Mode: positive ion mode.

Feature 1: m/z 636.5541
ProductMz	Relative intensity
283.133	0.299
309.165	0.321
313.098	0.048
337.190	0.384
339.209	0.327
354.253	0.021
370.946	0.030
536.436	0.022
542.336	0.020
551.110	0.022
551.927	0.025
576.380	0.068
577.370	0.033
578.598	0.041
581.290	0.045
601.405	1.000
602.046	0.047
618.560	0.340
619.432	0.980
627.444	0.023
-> Ion formula C39H74NO5+; adduct and structure open. This scan alone may not settle the call. Some main peaks are unassigned, so the spectrum may be mixed. Retention 22.5 min.

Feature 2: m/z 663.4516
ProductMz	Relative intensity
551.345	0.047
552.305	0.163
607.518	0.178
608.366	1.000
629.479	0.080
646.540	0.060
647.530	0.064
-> Ion formula C42H64O4P+; adduct and structure open. This scan alone may not settle the call. Some main peaks are unassigned, so the spectrum may be mixed. Retention 22.5 min.

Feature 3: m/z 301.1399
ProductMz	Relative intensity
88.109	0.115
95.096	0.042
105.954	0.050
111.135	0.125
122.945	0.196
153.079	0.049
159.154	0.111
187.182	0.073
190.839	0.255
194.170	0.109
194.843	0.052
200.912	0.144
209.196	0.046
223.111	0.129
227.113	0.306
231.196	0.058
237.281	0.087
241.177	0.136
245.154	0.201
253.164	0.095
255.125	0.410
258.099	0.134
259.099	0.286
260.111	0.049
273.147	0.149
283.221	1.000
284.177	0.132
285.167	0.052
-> Ion formula probably C16H22NaO4+. This scan alone may not settle the call. Retention 22.1 min.

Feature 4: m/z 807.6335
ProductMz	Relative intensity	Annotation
146.982	0.114	C2H5NaO4P+
262.253	0.022
584.576	0.030
602.587	0.021
624.569	1.000
748.562	0.307	C42H80NNaO6P+ (C3H9N lost)
807.636	0.031	C45H89N2NaO6P+ precursor
-> A weak lead: SM 40:2;O2, C45H89N2O6P, [M+Na]+. Estimated probability 0.51. Retention 22.3 min.

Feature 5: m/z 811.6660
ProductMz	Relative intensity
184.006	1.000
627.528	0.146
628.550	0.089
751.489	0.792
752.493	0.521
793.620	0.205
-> Ion formula probably C47H92N2O6P+. This scan alone may not settle the call. Some main peaks are unassigned, so the spectrum may be mixed. Retention 22.2 min.

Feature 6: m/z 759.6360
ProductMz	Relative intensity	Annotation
184.029	1.000	C8H9O3P+•
741.594	0.178
-> C43H88N2O6P+; most likely C43H87N2O6P as [M+H]+. No structure assigned. This scan alone may not settle the call. Estimated probability 0.75. Retention 22.2 min.

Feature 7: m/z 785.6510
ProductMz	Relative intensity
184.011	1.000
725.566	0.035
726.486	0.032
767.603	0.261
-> Ion formula probably C45H90N2O6P+. This scan alone may not settle the call. Retention 22.4 min.

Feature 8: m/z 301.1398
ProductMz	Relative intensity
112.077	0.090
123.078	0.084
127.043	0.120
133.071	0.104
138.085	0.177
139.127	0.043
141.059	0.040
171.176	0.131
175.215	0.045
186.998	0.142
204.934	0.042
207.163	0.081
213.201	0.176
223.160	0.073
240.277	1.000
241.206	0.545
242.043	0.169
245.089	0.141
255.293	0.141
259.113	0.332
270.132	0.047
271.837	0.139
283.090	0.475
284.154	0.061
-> Ion formula C16H22NaO4+; adduct and structure open. This ion alone may not settle the call. Retention 22.6 min.

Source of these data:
MS platform: LTQ Velos ETD
Study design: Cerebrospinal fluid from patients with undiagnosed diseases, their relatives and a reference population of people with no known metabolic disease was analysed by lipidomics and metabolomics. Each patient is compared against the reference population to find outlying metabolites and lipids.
Method: LC-MS/MS lipidomics, positive mode
Run type: pooled QC
Data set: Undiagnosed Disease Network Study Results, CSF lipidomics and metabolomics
